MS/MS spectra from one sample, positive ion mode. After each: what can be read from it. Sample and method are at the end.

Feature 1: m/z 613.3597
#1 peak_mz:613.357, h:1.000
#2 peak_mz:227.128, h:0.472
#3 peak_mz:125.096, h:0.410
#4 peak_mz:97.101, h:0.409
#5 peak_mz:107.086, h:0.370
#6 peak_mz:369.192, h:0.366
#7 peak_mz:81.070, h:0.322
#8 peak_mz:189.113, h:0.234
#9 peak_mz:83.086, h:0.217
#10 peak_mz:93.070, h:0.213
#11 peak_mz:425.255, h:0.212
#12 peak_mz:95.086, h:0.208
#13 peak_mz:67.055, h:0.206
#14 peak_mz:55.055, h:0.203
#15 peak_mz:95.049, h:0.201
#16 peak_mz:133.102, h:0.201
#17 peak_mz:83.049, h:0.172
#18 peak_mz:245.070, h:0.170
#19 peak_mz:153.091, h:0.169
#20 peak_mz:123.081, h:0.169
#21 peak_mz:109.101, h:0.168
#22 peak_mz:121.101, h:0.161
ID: Low-mass fragments fit 107.086 C8H11+, 97.101 C7H13+, 95.086 C7H11+, 93.070 C7H9+, 83.086 C6H11+, 81.070 C6H9+, 67.055 C5H7+, 55.055 C4H7+. Ranked ion formulas (unconfirmed): C32H53O11+ (96% of fragment height). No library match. Observed at 5.1 min.

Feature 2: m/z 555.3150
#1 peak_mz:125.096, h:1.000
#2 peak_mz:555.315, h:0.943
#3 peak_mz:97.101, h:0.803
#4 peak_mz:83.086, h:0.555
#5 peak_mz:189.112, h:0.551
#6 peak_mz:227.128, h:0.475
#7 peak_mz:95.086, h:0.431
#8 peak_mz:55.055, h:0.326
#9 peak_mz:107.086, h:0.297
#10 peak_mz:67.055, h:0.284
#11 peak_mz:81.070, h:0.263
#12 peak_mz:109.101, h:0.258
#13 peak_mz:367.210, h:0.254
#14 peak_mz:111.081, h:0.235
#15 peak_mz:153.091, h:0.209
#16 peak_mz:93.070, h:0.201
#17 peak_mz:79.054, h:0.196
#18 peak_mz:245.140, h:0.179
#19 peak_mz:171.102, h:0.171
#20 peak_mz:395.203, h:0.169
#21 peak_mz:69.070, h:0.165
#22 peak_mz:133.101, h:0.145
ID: Tentative composition C27H48NaO10+. Observed at 5.1 min.

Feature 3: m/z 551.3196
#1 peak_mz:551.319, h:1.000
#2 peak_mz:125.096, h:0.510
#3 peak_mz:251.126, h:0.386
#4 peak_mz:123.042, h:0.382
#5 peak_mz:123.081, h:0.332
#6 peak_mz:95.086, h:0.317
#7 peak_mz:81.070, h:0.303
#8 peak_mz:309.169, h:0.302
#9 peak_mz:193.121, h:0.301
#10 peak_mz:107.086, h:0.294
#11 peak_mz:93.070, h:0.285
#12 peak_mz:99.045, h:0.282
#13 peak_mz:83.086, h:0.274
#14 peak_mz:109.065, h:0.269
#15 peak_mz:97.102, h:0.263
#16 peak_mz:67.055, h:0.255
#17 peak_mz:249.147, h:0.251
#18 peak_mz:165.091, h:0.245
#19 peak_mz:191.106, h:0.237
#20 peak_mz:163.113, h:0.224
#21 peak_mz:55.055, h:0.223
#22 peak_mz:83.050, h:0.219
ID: Low-mass fragments fit 123.081 C8H11O+, 109.065 C7H9O+, 107.086 C8H11+, 99.045 C5H7O2+, 95.086 C7H11+, 93.070 C7H9+, 83.086 C6H11+, 81.070 C6H9+. No formula scored well. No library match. Observed at 5.2 min.

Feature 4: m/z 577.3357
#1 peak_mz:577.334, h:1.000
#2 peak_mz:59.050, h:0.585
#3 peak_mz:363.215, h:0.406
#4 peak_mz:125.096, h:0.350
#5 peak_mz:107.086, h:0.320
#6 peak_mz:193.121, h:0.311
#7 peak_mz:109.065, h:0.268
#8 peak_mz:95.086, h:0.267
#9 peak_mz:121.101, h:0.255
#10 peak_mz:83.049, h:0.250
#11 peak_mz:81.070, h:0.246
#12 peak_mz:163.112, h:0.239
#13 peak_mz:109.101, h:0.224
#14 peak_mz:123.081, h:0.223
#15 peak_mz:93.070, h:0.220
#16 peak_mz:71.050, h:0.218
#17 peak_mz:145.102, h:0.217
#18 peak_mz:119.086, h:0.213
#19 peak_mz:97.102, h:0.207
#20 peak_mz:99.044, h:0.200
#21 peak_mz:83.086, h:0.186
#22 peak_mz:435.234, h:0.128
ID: C30H50NaO9+; most likely C30H50O9 as [M+Na]+. No structure assigned. This scan alone may not settle the call. Confidence 0.74. Observed at 5.2 min.

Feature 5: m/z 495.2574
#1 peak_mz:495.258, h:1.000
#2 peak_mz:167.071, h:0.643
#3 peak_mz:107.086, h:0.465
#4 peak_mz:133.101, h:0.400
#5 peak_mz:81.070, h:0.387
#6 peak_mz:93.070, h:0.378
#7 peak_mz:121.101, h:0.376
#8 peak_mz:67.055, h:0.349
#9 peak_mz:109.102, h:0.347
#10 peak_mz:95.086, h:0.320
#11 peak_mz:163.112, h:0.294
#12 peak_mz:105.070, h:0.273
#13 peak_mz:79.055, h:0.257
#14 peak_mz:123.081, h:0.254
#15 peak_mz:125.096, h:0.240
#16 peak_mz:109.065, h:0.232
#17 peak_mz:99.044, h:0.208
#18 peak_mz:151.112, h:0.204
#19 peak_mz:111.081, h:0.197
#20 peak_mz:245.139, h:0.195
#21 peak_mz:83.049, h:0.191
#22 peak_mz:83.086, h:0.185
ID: Low-mass fragments fit 163.112 C11H15O+, 109.102 C8H13+, 107.086 C8H11+, 105.070 C8H9+, 95.086 C7H11+, 93.070 C7H9+, 81.070 C6H9+, 67.055 C5H7+. Ranked ion formulas (unconfirmed): C26H39O9+ (100% of fragment height). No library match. Observed at 5.2 min.

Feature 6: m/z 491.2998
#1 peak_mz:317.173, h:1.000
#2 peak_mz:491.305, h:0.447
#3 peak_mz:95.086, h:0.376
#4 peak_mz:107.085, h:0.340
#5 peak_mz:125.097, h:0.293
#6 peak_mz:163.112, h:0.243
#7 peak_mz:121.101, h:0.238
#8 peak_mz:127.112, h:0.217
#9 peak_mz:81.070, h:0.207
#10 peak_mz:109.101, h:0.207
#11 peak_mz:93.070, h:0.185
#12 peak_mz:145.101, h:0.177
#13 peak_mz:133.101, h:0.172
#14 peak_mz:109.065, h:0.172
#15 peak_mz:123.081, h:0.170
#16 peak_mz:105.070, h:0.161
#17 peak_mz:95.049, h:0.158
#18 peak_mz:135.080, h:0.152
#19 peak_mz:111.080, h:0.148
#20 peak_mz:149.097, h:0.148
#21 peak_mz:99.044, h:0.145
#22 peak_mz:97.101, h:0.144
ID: Low-mass fragments fit 145.101 C11H13+, 127.112 C8H15O+, 109.101 C8H13+, 109.065 C7H9O+, 107.085 C8H11+, 95.086 C7H11+, 93.070 C7H9+, 81.070 C6H9+. No formula scored well. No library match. Observed at 5.2 min.

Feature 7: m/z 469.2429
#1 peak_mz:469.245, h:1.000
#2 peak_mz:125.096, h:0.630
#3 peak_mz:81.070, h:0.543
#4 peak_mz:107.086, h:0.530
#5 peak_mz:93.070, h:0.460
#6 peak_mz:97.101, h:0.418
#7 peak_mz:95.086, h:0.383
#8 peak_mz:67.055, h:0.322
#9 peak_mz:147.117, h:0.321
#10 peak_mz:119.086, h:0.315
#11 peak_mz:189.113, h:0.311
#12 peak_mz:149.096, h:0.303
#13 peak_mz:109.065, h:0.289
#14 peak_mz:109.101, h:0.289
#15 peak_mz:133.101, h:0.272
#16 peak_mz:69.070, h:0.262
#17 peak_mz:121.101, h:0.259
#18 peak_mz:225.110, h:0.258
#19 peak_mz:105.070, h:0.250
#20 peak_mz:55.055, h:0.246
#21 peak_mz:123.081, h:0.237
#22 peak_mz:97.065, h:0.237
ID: Ranked ion formulas (unconfirmed): C24H37O9+ (96% of fragment height). Under C24H37O9+: fragments: 107.086 C8H11+, 97.101 C7H13+, 93.070 C7H9+, 81.070 C6H9+. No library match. Observed at 5.2 min.

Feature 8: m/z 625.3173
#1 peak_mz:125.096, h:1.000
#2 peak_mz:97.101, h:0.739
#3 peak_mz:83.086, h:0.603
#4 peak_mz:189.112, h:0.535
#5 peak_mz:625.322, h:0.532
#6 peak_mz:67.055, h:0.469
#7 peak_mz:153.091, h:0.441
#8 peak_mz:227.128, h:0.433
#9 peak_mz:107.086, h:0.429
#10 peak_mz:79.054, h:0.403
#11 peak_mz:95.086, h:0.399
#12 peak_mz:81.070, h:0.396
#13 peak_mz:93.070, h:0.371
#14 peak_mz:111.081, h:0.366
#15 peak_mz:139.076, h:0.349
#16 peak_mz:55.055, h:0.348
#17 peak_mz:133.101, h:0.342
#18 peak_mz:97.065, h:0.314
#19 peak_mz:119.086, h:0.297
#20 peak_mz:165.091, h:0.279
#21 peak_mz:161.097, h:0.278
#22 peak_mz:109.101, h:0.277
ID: Low-mass fragments fit 107.086 C8H11+, 97.101 C7H13+, 95.086 C7H11+, 93.070 C7H9+, 83.086 C6H11+, 81.070 C6H9+, 79.054 C6H7+, 67.055 C5H7+. Ranked ion formulas (unconfirmed): C39H45O7+ (100% of fragment height). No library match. Observed at 5.2 min.

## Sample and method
Acquired on: Q Exactive
Method: C18 RP-UHPLC Q Exactive positive
Run type: blank
Project: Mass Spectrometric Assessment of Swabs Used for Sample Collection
Tags: Swab, metabolomics, GNPS, feces
